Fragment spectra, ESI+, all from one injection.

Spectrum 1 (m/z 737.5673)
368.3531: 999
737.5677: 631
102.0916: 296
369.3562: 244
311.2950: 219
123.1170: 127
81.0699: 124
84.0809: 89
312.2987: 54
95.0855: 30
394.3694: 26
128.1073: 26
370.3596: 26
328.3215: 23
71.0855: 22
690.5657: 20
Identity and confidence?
By mass alone: 123.1170 C9H15+, 102.0916 C5H12NO+, 84.0809 C5H10N+, 81.0699 C6H9+. Retention 21.3 min.

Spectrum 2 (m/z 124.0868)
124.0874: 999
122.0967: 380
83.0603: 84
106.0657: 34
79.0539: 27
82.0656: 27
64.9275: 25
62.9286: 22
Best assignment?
Best ion formula, uncertain: C6H10N3+. Retention 21.4 min.

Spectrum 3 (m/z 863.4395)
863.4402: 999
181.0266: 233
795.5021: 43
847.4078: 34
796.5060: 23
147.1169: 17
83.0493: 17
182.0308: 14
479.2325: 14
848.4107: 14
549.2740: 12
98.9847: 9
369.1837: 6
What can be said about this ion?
By mass alone: 147.1169 C11H15+, 83.0493 C5H7O+. Retention 21.5 min.

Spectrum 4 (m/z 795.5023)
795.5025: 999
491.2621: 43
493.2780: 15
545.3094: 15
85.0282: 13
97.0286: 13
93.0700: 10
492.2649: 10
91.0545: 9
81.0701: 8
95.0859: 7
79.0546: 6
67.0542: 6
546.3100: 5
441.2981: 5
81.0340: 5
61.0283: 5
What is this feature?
By mass alone: 97.0286 C5H5O2+, 95.0859 C7H11+, 93.0700 C7H9+, 91.0545 C7H7+, 85.0282 C4H5O2+, 81.0701 C6H9+, 81.0340 C5H5O+, 79.0546 C6H7+, 67.0542 C5H7+, 61.0283 C2H5O2+. Possible markers: 91.0545 (benzyl or tropylium). Retention 21.5 min.

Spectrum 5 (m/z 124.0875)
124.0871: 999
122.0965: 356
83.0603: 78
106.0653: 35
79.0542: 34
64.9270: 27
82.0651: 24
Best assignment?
Best ion formula, uncertain: C6H10N3+. Retention 21.6 min.

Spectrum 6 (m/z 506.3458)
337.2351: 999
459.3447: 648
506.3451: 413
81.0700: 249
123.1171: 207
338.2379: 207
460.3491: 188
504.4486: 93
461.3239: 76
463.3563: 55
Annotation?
Best ion formula, uncertain: C27H49NNaO6+. Retention 21.8 min.
Peak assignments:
  81.0700 C6H9+
  123.1171 C9H15+
  337.2351 C18H34NaO4+
  461.3239 C26H46NaO5+
  506.3451 C27H49NNaO6+ (precursor)

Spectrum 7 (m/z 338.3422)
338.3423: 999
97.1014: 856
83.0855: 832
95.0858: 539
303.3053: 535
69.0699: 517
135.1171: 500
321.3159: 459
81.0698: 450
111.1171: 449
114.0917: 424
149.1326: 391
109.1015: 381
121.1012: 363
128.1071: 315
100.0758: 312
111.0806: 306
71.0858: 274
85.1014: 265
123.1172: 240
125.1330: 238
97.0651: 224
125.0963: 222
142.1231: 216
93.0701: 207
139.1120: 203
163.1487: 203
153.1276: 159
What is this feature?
Likely formula C22H43NO ([M+H]+, ion C22H44NO+). Likely class: Fatty Acyls. Retention 21.8 min.
Peak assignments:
  69.0699 C5H9+
  71.0858 C5H11+
  81.0698 C6H9+
  83.0855 C6H11+
  85.1014 C6H13+
  93.0701 C7H9+
  95.0858 C7H11+
  97.0651 C6H9O+
  97.1014 C7H13+
  100.0758 C5H10NO+
  109.1015 C8H13+
  111.0806 C7H11O+
  111.1171 C8H15+
  114.0917 C6H12NO+
  121.1012 C9H13+
  123.1172 C9H15+
  125.0963 C8H13O+
  125.1330 C9H17+
  128.1071 C7H14NO+
  135.1171 C10H15+
  139.1120 C9H15O+
  142.1231 C8H16NO+
  149.1326 C11H17+
  153.1276 C10H17O+
  163.1487 C12H19+
  303.3053 C22H39+
  321.3159 C22H41O+
  338.3423 C22H44NO+ (precursor)

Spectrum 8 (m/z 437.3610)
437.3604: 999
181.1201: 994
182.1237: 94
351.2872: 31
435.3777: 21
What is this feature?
Likely formula C25H50O4 ([M+Na]+, ion C25H50NaO4+). Retention 21.9 min.
Peak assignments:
  181.1201 C9H18NaO2+
  437.3604 C25H50NaO4+ (precursor)

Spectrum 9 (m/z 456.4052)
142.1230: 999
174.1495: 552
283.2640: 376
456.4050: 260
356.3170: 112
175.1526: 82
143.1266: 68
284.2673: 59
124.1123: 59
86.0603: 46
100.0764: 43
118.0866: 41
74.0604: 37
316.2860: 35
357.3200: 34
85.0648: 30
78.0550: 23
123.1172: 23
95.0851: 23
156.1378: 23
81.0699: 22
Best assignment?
Best ion formula, uncertain: C27H54NO4+. Retention 21.9 min.
Peak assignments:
  86.0603 C4H8NO+
  100.0764 C5H10NO+
  118.0866 C5H12NO2+
  124.1123 C8H14N+
  142.1230 C8H16NO+
  174.1495 C9H20NO2+
  283.2640 C18H35O2+
  356.3170 C21H42NO3+
  456.4050 C27H54NO4+ (precursor)

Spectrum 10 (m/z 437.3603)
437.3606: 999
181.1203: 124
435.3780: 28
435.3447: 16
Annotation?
Best ion formula, uncertain: C25H50NaO4+. Retention 21.9 min.
Peak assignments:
  181.1203 C9H18NaO2+
  437.3606 C25H50NaO4+ (precursor)

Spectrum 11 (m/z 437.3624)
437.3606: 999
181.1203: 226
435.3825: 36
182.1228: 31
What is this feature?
Likely formula C25H50O4 ([M+Na]+, ion C25H50NaO4+). Retention 21.9 min.
Peak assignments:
  181.1203 C9H18NaO2+
  437.3606 C25H50NaO4+ (precursor)

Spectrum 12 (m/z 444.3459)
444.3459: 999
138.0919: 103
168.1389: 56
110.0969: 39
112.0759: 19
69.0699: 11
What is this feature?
By mass alone: 168.1389 C10H18NO+, 138.0919 C8H12NO+, 112.0759 C6H10NO+, 110.0969 C7H12N+, 69.0699 C5H9+. Candidate ion formulas, none certain: C28H46NO3+ (score 0.49, explains 100%). Retention 22.0 min.

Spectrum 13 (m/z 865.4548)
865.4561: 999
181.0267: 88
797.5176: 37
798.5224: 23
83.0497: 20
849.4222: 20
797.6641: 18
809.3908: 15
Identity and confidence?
Neutral losses: C4H8 to 809.3908. By mass alone: 83.0497 C5H7O+. Retention 22.1 min.

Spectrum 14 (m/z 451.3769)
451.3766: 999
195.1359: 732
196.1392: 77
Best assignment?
Likely formula C26H52O4 ([M+Na]+, ion C26H52NaO4+). Retention 22.1 min.
Peak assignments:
  195.1359 C10H20NaO2+
  451.3766 C26H52NaO4+ (precursor)

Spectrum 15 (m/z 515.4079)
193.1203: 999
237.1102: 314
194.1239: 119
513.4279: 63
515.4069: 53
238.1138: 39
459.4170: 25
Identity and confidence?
Candidate ion formulas, none certain: C31H56NaO4+ (score 0.10, explains 68%). Retention 22.2 min.

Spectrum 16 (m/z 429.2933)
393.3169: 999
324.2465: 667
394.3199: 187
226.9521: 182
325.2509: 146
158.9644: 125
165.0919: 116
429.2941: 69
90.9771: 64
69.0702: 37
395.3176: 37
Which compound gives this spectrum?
Neutral losses: HCl to 393.3169. By mass alone: 165.0919 C10H13O2+. Retention 22.5 min.

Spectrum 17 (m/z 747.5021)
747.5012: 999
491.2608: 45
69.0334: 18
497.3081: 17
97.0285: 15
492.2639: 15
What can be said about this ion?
Best ion formula, uncertain: C41H72NaO10+. Retention 22.6 min.
Peak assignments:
  69.0334 C4H5O+
  97.0285 C5H5O2+
  491.2608 C25H40NaO8+
  497.3081 C25H46NaO8+
  747.5012 C41H72NaO10+ (precursor)

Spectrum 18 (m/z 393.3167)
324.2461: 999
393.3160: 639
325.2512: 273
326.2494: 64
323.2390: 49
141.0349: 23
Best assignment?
Candidate ion formulas, none certain: C28H41O+ (score 0.31, explains 57%). Retention 22.7 min.

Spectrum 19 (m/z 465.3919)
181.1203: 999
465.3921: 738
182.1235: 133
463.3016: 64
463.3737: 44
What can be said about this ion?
Best ion formula, uncertain: C27H54NaO4+. Retention 22.8 min.
Peak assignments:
  181.1203 C9H18NaO2+
  465.3921 C27H54NaO4+ (precursor)

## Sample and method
Organism or sample type: Pseudo-nitzschia multistriata
Instrument: Bruker Daltonics maXis series
Material: cell pellet endo-metabolites
Medium: artificial sea water
Data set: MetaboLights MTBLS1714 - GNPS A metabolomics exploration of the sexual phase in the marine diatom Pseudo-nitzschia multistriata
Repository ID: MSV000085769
